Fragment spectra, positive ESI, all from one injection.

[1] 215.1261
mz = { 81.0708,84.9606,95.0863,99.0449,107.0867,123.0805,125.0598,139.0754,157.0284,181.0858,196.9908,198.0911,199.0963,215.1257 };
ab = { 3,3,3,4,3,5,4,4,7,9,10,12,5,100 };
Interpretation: Ion formula probably C9H20NaO4+. Another ion of the same compound would help confirm this. tR 113 s.

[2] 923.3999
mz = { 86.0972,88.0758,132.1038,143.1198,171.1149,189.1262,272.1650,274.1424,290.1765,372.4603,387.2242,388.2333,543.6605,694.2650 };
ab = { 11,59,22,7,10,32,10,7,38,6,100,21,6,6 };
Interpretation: Small ions: 88.0758 C4H10NO+, 86.0972 C5H12N+. tR 113 s.

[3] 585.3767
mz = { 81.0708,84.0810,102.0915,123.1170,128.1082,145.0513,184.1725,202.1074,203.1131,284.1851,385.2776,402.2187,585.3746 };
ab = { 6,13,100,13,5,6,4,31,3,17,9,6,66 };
annotation = ["C6H9+","C5H10N+","C5H12NO+","C9H15+","","","","C9H16NO4+","","C15H26NO4+","","","C30H53N2O9+ (precursor)"]
Interpretation: Ion formula probably C30H53N2O9+. tR 114 s.
Possible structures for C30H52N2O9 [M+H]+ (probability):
  CC1(C)CC(OC(=O)CCC(=O)OC2CC(C)(C)N(CCOC(=O)CCC(=O)O)C(C)(C)C2)CC(C)(C)N1CCO (in silico): 0.10
  other: 0.90

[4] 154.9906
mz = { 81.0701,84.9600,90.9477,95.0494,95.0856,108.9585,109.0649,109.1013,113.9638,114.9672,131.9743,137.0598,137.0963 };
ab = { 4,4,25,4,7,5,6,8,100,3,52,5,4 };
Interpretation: Reads as iron adduct ion (FeC4H7N2O+). tR 115 s.

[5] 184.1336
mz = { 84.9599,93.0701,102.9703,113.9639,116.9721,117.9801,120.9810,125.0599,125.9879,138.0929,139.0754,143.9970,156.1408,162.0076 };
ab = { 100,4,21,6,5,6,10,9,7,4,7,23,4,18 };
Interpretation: The ion is C10H18NO2+. Another ion of the same compound would help confirm this. Some main peaks are unassigned, so the spectrum may be mixed. tR 116 s.

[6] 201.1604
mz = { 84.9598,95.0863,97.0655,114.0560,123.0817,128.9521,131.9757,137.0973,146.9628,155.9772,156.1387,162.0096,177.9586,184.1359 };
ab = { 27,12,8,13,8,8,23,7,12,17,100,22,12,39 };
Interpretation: The ion is C10H21N2O2+. tR 116 s.

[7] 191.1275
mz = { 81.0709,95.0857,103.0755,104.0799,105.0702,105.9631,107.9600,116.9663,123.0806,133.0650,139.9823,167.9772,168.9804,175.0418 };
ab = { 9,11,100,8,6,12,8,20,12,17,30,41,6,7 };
annotation = ["C6H9+","C7H11+ (C2H8O4 lost)","C5H11O2+ (C4H8O2 lost)","","C8H9+ (CH10O4 lost)","","","","C8H11O+ (CH8O3 lost)","","","","",""]
Interpretation: Ion formula probably C9H19O4+. This spectrum alone may not be enough to confirm it. tR 117 s.
Possible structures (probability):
  COCCOCCOCCOCCO as [M+H-H2O]+: 0.08
  1,4,7,10-tetraoxacyclotridecane, C1COCCOCCOCCOC1 as [M+H]+: 0.03
  other: 0.89

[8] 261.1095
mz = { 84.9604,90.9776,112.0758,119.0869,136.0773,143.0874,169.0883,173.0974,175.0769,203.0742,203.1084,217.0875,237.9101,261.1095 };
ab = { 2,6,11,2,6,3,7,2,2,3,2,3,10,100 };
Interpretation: Ion formula probably C13H18NaO4+. Another ion of the same compound would help confirm this. tR 118 s.

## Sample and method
Species: Zea mays with Bacillus subtilis
Mass spectrometer: Q-Exactive
Preparation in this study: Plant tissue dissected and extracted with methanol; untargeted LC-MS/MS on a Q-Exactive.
Treatment: Bacillus subtilis inoculation
Material: corn plant tissue
Extract: methanol
Title: Corn-Bacillus Interaction V
Tags: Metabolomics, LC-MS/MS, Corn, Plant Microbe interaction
